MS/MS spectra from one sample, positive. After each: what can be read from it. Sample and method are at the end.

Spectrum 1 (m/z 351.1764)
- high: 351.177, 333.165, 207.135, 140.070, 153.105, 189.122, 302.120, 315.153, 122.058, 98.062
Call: The ion is C14H27N2O8+. This scan alone may not settle the call. It comes off at 0.3 min.

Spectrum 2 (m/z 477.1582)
- high: 308.125, 348.115 [C15H15N7NaO2+], 477.159 [precursor], 175.073, 134.063, 309.124
- mid: 198.064 [C9H9N3NaO+], 106.026 [C4H5NNaO+], 176.074, 347.128
Call: [M+Na]+ of C20H22N8O5; best candidate, uncertain: Methotrexate, CN(Cc1cnc2nc(=N)[nH]c(N)c2n1)c1ccc(C(=O)NC(CCC(=O)O)C(=O)O)cc1. Class: Carboxylic acids and derivatives. It comes off at 2.8 min.
Structure candidates for C20H22N8O5 [M+Na]+, most likely first: Methotrexate, CN(Cc1cnc2nc(=N)[nH]c(N)c2n1)c1ccc(C(=O)NC(CCC(=O)O)C(=O)O)cc1 0.56; CN(Cc1cnc2c(N)nc(N)nc2n1)c1ccc(C(=O)NC(CCC(=O)O)C(=O)O)cc1 0.05; none of these 0.39

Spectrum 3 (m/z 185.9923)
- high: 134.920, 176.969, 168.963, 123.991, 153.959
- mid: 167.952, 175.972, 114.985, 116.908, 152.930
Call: Likely inorganic or metal-containing ion. It comes off at 1.7 min.

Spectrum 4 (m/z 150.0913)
- high: 107.049 [C7H7O+], 135.067 [C8H9NO+•], 134.059 [C8H8NO+], 106.067
- mid: 120.043 [C7H6NO+], 91.054 [C7H7+], 150.091 [precursor], 100.001, 109.031, 103.056
Call: Likely formula C9H11NO ([M+H]+, ion C9H12NO+). It comes off at 0.3 min.

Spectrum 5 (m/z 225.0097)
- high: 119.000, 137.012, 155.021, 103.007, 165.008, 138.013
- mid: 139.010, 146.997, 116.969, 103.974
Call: Ion formula probably C7H10KN2O2S+. The call may need more than this one scan. It comes off at 0.2 min.

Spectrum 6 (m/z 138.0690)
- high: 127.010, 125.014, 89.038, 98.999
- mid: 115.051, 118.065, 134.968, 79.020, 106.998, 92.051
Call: No confident match or formula. It comes off at 3.4 min.

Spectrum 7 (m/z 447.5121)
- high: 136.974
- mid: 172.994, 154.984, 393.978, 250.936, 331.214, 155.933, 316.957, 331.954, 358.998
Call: Likely inorganic or metal-containing ion. It comes off at 1.5 min.

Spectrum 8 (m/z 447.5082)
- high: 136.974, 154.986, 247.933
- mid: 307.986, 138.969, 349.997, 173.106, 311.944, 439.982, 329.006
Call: Likely inorganic or metal-containing ion. It comes off at 2.6 min.

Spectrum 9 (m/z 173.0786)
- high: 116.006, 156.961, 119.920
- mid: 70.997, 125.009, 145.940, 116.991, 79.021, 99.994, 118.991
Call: Unknown. It comes off at 3.1 min.

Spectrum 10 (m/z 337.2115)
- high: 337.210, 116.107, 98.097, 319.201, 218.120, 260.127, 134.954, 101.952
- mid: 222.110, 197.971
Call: [M+H]+ of C18H28N2O4; best candidate, uncertain: Acebutolol, CCCC(=O)Nc1ccc(OCC(O)CNC(C)C)c(C(C)=O)c1. Some main peaks are unassigned, so the spectrum may be mixed. It comes off at 3.2 min.

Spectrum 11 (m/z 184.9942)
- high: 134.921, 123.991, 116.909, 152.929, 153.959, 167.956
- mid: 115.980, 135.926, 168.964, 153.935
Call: Likely inorganic or metal-containing ion. It comes off at 1.8 min.

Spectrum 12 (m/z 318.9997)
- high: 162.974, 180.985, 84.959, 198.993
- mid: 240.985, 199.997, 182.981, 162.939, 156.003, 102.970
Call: Likely inorganic or metal-containing ion. It comes off at 2.7 min.

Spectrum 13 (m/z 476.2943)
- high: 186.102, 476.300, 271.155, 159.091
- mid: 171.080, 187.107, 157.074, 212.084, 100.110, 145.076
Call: Low-mass fragments fit 159.091 C10H11N2+, 145.076 C9H9N2+. It comes off at 3.5 min.

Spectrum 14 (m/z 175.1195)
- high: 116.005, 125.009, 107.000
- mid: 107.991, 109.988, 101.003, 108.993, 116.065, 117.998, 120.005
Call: No annotation. It comes off at 0.3 min.

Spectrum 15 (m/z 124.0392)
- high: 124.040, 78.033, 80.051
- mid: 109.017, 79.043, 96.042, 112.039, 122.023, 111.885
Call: Ion formula probably C6H6NO2+. The call may need more than this one scan. It comes off at 0.4 min.

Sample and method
Mass spectrometer: maXis
Method: maXis, positive mode
Run type: standard
Dose: 5uM
Material: 137 standards mixture
Project: 137 Standards maXis No Background Positive
